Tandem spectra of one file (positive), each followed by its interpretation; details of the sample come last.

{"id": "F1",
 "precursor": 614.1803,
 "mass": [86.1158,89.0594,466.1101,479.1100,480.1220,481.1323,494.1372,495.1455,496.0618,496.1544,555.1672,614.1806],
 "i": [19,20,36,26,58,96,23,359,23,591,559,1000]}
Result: Unknown. Observed at 2.9 min. CE 50.

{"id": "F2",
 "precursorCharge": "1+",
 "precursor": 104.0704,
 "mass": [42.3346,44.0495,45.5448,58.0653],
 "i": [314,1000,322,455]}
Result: C4H10NO2+; most likely C4H9NO2 as [M+H]+. No structure assigned. Observed at 3.0 min. CE 50.
Peak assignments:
- 58.0653 C3H8N+ (loss of CH2O2)
- 44.0495 C2H6N+ (loss of C2H4O2)

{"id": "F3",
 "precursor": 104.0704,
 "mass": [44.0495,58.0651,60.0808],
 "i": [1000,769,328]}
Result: C4H10NO2+; most likely C4H9NO2 as [M+H]+. No structure assigned. Observed at 3.1 min. CE 50.
Peak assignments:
- 60.0808 C3H10N+ (loss of CO2)
- 58.0651 C3H8N+ (loss of CH2O2)
- 44.0495 C2H6N+ (loss of C2H4O2)
Structure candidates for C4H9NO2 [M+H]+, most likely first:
- Dimethylglycine, CN(C)CC(=O)O, p=0.30
- 2-aminobutyric acid, CCC(N)C(=O)O, p=0.05
- Methyl L-alaninate, COC(=O)C(C)N, p=0.05
- N-Ethylglycine, CCNCC(=O)O, p=0.05
- other, p=0.55

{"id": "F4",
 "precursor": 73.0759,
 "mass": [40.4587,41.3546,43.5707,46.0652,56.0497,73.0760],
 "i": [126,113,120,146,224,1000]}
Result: C3H9N2+; most likely C3H8N2 as [M+H]+. No structure assigned. Observed at 3.1 min. CE 50.
Peak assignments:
- 73.0760 C3H9N2+ (precursor)
- 56.0497 C3H6N+ (loss of NH3)
- 46.0652 C2H8N+ (loss of HCN)

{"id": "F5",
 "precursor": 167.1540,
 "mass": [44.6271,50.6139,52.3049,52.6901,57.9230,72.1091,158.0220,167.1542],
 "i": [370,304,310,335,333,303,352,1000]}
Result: Tentative composition C10H19N2+. A better scan would help confirm this. Much of the strong signal is not assigned to this ion. Observed at 3.3 min. CE 50.

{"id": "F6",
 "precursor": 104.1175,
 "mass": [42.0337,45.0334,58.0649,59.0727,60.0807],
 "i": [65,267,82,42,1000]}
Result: Small ions: 60.0807 C3H10N+, 58.0649 C3H8N+. The spectrum may be mixed. Observed at 3.6 min. CE 50.

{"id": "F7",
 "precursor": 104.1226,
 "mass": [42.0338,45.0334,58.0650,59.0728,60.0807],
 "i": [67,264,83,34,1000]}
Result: No confident match or formula. The spectrum may be mixed. Observed at 3.8 min. CE 50.

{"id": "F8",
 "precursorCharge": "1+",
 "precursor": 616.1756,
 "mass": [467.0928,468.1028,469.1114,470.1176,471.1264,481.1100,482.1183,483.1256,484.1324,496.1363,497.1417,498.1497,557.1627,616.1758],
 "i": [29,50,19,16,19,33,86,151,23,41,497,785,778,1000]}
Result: Candidate ion formulas, none certain: C28H30N3O13+ (score 0.24, explains 98%). Observed at 3.9 min. CE 50.

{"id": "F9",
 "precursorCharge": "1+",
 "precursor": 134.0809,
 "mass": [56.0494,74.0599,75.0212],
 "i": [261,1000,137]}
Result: C5H12NO3+; most likely C5H11NO3 as [M+H]+. No structure assigned. Observed at 4.2 min. CE 50.
Peak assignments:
- 74.0599 C3H8NO+ (loss of C2H4O2)
- 56.0494 C3H6N+ (loss of C2H6O3)
Structure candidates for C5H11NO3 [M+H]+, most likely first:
- methyl (2S,3S)-2-amino-3-hydroxybutanoate, COC(=O)C(N)C(C)O, p=0.07
- beta-Homothreonine, CC(O)C(N)CC(=O)O, p=0.07
- (1-amino-3-hydroxypropan-2-yl) acetate, CC(=O)OC(CN)CO (in silico), p=0.04
- other, p=0.82

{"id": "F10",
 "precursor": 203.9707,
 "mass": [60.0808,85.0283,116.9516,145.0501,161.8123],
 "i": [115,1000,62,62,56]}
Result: No annotation. The spectrum may be mixed. Observed at 4.3 min. CE 50.

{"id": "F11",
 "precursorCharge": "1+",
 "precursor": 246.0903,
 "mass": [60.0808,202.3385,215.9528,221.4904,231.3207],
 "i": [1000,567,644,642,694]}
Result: Ion formula C9H16N3O3S+; adduct and structure open. A better scan would help confirm this. Much of the strong signal is not assigned to this ion. Observed at 4.5 min. CE 50.

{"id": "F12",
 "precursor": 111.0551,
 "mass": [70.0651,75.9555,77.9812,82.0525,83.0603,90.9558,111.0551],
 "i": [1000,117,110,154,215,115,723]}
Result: C5H7N2O+; most likely C5H6N2O as [M+H]+. No structure assigned. The spectrum may be mixed. Observed at 4.6 min. CE 50.

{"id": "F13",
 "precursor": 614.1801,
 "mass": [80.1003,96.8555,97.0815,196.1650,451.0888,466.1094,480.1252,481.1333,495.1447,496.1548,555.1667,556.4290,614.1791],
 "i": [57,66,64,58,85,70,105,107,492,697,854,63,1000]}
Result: Unassigned. Observed at 4.8 min. CE 50.

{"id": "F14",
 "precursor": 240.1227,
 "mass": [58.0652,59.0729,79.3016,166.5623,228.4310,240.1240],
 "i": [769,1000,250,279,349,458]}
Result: Ion formula C12H18NO4+; adduct and structure open. Observed at 4.9 min. CE 50.
Peak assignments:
- 240.1240 C12H18NO4+ (precursor)
- 58.0652 C3H8N+

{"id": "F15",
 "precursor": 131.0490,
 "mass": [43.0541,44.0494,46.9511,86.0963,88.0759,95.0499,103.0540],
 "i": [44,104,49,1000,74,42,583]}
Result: Neutral losses: CO to 103.0540. Small ions: 103.0540 C8H7+. Observed at 4.9 min. CE 50.

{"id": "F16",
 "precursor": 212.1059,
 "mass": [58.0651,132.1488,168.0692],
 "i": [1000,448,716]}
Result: Tentative composition C6H18N3O3S+. Observed at 5.1 min. CE 50.
Peak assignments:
- 168.0692 C5H14NO3S+ (loss of CH4N2)
- 132.1488 C6H18N3+ (loss of SO3)
- 58.0651 C3H8N+

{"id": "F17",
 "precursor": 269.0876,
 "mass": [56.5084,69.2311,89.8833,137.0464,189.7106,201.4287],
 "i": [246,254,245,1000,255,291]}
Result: Ion formula C10H13N4O5+; adduct and structure open. A better scan would help confirm this. Much of the strong signal is not assigned to this ion. Observed at 5.1 min. CE 50.

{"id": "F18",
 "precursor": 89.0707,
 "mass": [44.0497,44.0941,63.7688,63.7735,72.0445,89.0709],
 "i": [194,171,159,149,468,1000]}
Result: Ion formula C3H9N2O+; adduct and structure open. May be an in-source fragment. Observed at 5.2 min. CE 50.
Peak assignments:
- 89.0709 C3H9N2O+ (precursor)
- 72.0445 C3H6NO+ (loss of NH3)
- 44.0497 C2H6N+ (loss of CH3NO)

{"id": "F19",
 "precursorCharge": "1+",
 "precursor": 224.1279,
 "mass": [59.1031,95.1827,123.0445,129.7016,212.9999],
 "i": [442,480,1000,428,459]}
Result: Ion formula C12H18NO3+; adduct and structure open. A better scan would help confirm this. Much of the strong signal is not assigned to this ion. Observed at 5.3 min. CE 50.

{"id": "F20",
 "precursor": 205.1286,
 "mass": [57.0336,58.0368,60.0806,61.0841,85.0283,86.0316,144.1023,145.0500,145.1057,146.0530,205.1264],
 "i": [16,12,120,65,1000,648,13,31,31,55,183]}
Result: Small ions: 60.0806 C3H10N+. Observed at 5.3 min. CE 50.

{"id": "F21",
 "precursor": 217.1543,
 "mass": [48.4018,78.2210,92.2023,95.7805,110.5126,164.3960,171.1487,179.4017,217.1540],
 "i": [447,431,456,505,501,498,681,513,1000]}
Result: Ion formula C10H21N2O3+; adduct and structure open. A better scan would help confirm this. Much of the strong signal is not assigned to this ion. Observed at 5.3 min. CE 50.

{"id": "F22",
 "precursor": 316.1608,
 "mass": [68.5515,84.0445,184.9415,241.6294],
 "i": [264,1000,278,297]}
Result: C12H22N5O5+; most likely C12H21N5O5 as [M+H]+. No structure assigned. A better scan would help confirm this. Observed at 5.4 min. CE 50.
Peak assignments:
- 84.0445 C4H6NO+
Structure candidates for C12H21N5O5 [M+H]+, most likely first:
- N2-Acetyl-glutaminyl-glutamamide, CC(=O)NC(CCC(N)=O)C(=O)NC(CCC(N)=O)C(N)=O, p=0.33
- other, p=0.67

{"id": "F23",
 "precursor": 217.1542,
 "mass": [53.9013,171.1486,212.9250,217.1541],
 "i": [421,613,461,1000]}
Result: Tentative composition C10H21N2O3+. Observed at 5.5 min. CE 50.

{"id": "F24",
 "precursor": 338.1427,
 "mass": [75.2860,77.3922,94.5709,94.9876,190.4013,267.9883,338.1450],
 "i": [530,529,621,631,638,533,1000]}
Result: Ion formula C12H21N5NaO5+; adduct and structure open. A better scan would help confirm this. Much of the strong signal is not assigned to this ion. Observed at 5.6 min. CE 50.

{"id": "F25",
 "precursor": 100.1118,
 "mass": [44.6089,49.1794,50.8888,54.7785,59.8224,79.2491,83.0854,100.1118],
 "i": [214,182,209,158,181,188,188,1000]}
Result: Ion formula C6H14N+; adduct and structure open. A better scan would help confirm this. Observed at 5.6 min. CE 50.

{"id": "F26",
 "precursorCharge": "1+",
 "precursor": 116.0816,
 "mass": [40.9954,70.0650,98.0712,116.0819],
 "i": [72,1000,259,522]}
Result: C4H10N3O+; most likely C4H9N3O as [M+H]+. No structure assigned. Observed at 5.6 min. CE 50.

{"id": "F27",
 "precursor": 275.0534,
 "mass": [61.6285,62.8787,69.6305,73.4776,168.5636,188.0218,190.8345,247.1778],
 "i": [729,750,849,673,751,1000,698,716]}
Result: Tentative composition C10H12KN4O3+. Much of the strong signal is not assigned to this ion. Observed at 5.6 min. CE 50.

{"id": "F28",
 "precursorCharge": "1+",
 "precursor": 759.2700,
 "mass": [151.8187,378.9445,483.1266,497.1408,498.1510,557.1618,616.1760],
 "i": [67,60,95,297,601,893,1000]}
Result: Candidate ion formulas, none certain: C35H43N4O15+ (score 0.12, explains 88%). Observed at 5.7 min. CE 50.

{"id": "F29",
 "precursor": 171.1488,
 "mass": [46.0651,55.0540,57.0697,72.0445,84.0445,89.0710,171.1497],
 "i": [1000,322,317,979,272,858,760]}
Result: [M+H]+ of C9H18N2O, probably 3-Cyclohexyl-1,1-dimethylurea, CN(C)C(=O)NC1CCCCC1. Likely class: Organic carbonic acids and derivatives. Observed at 5.8 min. CE 50.
Peak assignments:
- 171.1497 C9H19N2O+ (precursor)
- 89.0710 C3H9N2O+ (loss of C6H10)
- 84.0445 C4H6NO+ (loss of C5H13N)
- 72.0445 C3H6NO+ (loss of C6H13N)
- 57.0697 C4H9+
- 55.0540 C4H7+
- 46.0651 C2H8N+
Structure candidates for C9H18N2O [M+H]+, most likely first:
- 3-Cyclohexyl-1,1-dimethylurea, CN(C)C(=O)NC1CCCCC1, p=0.90
- other, p=0.10

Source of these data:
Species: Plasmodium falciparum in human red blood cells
Mass spectrometer: Thermo Orbitrap Exploris 240
Health: infected
Strain: PfD7-GFP
Material: red blood cells
Time: 8 h
Dose: 41 µM
Run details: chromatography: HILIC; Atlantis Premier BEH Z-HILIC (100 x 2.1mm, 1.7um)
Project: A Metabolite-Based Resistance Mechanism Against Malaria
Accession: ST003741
